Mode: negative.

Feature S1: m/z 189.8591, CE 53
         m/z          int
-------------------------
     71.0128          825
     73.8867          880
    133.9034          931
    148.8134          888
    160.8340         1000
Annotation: Likely inorganic or metal-containing ion. Estimated probability 0.65. Observed at 1339 s.

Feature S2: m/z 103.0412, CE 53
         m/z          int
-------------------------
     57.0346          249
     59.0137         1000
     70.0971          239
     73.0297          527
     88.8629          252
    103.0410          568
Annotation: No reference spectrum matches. No confident formula. Observed at 1341 s.

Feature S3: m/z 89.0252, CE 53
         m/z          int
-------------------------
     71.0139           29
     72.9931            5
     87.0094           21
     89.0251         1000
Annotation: Ion C3H5O3-, likely [M-H]- of C3H6O3; structure open. Estimated probability 0.84. Observed at 1351 s.
Assigned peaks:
  71.0139 C3H3O2- loss of H2O
  72.9931 C2HO3- loss of CH4
  89.0251 C3H5O3- precursor
Candidates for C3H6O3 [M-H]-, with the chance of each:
  Lactic acid, CC(O)C(=O)O: 0.17
  1,1-dihydroxypropan-2-one, CC(=O)C(O)O: 0.08
  Dihydroxyacetone, O=C(CO)CO: 0.06
  prop-2-ene-1,1,2-triol, C=C(O)C(O)O: 0.05
  3,3-dihydroxypropanal, O=CCC(O)O: 0.04
  other: 0.60

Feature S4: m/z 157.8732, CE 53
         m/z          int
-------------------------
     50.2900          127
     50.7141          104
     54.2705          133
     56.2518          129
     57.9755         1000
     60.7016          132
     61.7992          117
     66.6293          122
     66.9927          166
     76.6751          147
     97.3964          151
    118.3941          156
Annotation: Likely inorganic or metal-containing ion. A better scan would help confirm this. Estimated probability 0.78. Observed at 1352 s.

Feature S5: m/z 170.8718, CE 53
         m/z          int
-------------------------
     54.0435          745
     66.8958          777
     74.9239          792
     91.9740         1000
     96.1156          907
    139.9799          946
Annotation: Likely inorganic or metal-containing ion. Estimated probability 0.65. Observed at 1352 s.

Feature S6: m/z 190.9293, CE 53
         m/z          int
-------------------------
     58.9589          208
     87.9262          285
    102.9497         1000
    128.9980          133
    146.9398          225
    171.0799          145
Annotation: Likely inorganic or metal-containing ion. Estimated probability 0.80. Observed at 1355 s.

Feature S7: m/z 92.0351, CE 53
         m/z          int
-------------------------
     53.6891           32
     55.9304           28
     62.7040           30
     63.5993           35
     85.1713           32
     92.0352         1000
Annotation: Tentative composition C2H6NO3-. A better scan would help confirm this. Observed at 1358 s.

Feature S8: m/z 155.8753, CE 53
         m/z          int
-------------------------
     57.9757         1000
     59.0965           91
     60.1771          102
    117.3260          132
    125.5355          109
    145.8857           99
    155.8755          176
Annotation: Likely inorganic or metal-containing ion. A better scan would help confirm this. Estimated probability 0.78. Observed at 1359 s.

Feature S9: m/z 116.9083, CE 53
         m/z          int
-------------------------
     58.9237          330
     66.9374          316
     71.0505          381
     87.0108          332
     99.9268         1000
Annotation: Likely inorganic or metal-containing ion. Estimated probability 0.65. The spectrum may be mixed. Observed at 1362 s.

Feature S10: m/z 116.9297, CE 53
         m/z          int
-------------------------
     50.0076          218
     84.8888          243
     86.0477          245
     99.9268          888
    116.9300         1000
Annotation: Likely inorganic or metal-containing ion. A better scan would help confirm this. Estimated probability 0.78. The spectrum may be mixed. Observed at 1362 s.

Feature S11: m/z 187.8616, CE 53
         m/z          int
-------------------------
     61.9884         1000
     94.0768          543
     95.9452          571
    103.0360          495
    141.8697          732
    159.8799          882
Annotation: Likely inorganic or metal-containing ion. A better scan would help confirm this. Estimated probability 0.78. Observed at 1362 s.

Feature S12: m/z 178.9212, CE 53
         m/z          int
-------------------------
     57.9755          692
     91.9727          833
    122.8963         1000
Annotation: Likely inorganic or metal-containing ion. A better scan would help confirm this. Estimated probability 0.78. The spectrum may be mixed. Observed at 1365 s.

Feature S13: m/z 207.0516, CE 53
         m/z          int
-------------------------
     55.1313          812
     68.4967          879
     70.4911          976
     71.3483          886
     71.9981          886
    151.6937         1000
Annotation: Tentative composition C8H7N4O3-. Another ion of the same compound would help confirm this. Much of the strong signal is not assigned to this ion. Observed at 1368 s.

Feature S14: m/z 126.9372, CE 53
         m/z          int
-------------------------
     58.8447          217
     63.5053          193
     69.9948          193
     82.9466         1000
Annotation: Likely inorganic or metal-containing ion. A better scan would help confirm this. Estimated probability 0.78. Observed at 1371 s.

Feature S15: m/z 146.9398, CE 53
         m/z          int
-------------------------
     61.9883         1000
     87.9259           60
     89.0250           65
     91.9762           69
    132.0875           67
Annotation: Likely inorganic or metal-containing ion. A better scan would help confirm this. Estimated probability 0.78. The spectrum may be mixed. Observed at 1372 s.

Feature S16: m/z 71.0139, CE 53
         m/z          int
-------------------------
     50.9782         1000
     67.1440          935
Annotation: Tentative composition C3H3O2-. Another ion of the same compound would help confirm this. Much of the strong signal is not assigned to this ion. Observed at 1372 s.

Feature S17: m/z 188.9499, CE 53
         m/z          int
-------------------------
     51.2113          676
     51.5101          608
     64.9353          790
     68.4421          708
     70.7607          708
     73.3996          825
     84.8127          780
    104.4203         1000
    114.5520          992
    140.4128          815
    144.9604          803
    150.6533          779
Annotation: Likely inorganic or metal-containing ion. A better scan would help confirm this. Estimated probability 0.78. Observed at 1375 s.

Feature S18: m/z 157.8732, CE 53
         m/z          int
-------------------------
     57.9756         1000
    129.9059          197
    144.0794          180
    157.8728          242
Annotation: Likely inorganic or metal-containing ion. A better scan would help confirm this. Estimated probability 0.78. Observed at 1376 s.

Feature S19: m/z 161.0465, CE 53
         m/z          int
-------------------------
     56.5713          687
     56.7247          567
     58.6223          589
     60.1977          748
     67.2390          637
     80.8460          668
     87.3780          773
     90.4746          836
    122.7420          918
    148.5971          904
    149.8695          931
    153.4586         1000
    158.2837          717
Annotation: Tentative composition C7H5N4O-. A better scan would help confirm this. Much of the strong signal is not assigned to this ion. The spectrum may be mixed. Observed at 1376 s.

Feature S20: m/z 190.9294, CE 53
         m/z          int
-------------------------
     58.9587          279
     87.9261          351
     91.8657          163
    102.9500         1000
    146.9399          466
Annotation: Likely inorganic or metal-containing ion. Estimated probability 0.80. Observed at 1378 s.

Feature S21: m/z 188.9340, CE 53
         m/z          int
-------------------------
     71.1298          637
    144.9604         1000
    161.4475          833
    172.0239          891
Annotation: Likely inorganic or metal-containing ion. A better scan would help confirm this. Estimated probability 0.78. The spectrum may be mixed. Observed at 1379 s.

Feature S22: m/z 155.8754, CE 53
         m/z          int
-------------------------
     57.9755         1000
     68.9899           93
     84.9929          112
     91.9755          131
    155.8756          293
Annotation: Likely inorganic or metal-containing ion. Estimated probability 0.65. Observed at 1382 s.

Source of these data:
Sample origin: Rattus norvegicus
MS platform: Thermo Q Exactive Orbitrap
Preparation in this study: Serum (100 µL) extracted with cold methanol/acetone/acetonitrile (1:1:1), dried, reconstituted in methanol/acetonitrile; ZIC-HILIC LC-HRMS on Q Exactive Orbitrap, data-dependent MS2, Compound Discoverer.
Treatment: vehicle (saline)
Time: 3 weeks treatment
Material: serum
Health: control (group housed)
Sample metadata: group: Control
Title: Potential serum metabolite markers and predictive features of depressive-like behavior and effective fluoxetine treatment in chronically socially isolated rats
